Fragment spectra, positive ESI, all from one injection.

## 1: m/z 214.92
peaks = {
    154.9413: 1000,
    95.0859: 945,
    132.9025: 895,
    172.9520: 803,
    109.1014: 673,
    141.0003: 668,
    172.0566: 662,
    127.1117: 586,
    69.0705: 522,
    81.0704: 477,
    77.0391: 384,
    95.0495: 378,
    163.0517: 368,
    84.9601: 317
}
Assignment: Formula: undetermined. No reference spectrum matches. Retention 30.1 min.

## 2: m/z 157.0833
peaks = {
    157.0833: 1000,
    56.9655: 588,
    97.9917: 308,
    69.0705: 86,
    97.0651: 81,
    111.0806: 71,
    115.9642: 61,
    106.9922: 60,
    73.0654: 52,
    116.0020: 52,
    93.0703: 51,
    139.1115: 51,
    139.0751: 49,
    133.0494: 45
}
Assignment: Formula: undetermined. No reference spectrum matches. Retention 30.2 min.

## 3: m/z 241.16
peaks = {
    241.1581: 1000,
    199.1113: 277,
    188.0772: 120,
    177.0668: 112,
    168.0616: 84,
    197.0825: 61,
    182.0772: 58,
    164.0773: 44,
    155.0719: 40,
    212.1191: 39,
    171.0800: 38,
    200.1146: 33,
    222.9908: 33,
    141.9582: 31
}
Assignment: By mass alone: 171.0800 C12H11O+. Formula: undetermined. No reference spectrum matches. Retention 30.2 min.

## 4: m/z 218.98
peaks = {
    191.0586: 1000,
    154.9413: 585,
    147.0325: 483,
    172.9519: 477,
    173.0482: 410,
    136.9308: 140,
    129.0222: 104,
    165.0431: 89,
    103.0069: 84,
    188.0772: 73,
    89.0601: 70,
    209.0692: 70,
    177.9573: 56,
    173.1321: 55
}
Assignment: Formula: undetermined. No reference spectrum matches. Retention 30.3 min.

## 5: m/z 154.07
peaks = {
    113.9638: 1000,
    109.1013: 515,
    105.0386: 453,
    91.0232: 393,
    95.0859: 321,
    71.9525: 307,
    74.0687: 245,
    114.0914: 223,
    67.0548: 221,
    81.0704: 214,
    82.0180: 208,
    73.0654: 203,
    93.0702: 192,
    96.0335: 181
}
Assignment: By mass alone: 95.0859 C7H11+, 93.0702 C7H9+. Formula: undetermined. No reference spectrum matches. Retention 30.3 min.

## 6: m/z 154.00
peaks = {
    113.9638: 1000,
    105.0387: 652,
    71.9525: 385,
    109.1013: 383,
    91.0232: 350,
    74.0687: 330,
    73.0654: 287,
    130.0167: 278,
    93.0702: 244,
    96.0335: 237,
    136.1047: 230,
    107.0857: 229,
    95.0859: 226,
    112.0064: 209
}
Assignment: Formula: undetermined. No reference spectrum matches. Retention 30.3 min.

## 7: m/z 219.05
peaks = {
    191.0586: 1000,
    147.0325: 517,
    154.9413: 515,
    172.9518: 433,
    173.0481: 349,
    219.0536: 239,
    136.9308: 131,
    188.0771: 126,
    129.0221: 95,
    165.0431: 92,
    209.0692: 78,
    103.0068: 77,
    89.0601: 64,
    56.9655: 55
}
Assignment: By mass alone: 89.0601 C4H9O2+. Formula: undetermined. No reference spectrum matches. Retention 30.4 min.

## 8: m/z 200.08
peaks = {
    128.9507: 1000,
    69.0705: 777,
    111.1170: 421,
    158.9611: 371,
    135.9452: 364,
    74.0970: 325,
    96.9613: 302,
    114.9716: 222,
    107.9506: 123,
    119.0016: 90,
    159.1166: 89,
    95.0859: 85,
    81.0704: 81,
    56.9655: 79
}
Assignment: By mass alone: 95.0859 C7H11+. Formula: undetermined. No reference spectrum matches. Retention 30.4 min.

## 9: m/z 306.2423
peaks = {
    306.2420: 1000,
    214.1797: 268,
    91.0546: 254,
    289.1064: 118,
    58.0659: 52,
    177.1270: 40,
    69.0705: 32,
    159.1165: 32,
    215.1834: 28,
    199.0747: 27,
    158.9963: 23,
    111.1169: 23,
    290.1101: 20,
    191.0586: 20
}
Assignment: By mass alone: 159.1165 C12H15+, 111.1169 C8H15+, 91.0546 C7H7+. Possible markers: 91.0546 (benzyl or tropylium). Formula: undetermined. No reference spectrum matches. Retention 30.5 min.

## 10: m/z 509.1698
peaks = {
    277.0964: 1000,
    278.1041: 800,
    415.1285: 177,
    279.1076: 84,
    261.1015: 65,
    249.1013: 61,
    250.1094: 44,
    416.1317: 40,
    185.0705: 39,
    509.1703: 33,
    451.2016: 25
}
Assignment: Formula: undetermined. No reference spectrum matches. Retention 30.6 min.

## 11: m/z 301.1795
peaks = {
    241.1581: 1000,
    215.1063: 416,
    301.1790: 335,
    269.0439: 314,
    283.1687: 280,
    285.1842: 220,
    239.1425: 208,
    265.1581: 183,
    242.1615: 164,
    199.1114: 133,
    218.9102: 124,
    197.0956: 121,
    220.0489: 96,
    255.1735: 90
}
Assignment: Formula: undetermined. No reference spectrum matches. Retention 30.8 min.

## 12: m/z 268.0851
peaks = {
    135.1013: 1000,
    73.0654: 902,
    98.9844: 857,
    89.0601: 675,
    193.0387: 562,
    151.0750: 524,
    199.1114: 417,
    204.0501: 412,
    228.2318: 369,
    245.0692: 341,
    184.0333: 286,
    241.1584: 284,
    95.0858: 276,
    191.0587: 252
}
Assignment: By mass alone: 135.1013 C6H15O3+, 95.0858 C7H11+, 89.0601 C4H9O2+. Possible markers: 89.0601 (polyethylene glycol unit). Formula: undetermined. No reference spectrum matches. Retention 30.8 min.

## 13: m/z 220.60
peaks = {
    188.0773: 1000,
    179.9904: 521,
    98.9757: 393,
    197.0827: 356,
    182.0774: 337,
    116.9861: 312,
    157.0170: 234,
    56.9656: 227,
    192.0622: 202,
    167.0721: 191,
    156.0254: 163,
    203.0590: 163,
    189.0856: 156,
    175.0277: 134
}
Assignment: Formula: undetermined. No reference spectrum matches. Retention 30.8 min.

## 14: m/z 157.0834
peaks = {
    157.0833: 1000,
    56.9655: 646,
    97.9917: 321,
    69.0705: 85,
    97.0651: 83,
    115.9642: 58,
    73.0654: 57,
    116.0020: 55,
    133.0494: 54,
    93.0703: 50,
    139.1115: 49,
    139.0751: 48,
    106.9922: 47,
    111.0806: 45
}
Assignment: Formula: undetermined. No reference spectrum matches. Retention 30.9 min.

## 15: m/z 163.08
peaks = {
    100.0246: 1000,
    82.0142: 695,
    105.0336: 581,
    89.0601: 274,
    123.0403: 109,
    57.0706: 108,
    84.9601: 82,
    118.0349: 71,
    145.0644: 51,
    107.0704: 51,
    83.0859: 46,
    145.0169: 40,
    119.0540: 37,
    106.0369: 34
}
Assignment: By mass alone: 89.0601 C4H9O2+. Possible markers: 89.0601 (polyethylene glycol unit). Formula: undetermined. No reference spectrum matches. Retention 30.9 min.

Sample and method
Source: Aspergillus wentii
Acquired on: Q Exactive
Study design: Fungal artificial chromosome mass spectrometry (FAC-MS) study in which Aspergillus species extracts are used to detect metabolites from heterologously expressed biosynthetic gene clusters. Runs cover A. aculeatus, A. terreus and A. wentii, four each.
Title: FAC-MS A terreus
Tags: FAC-MS
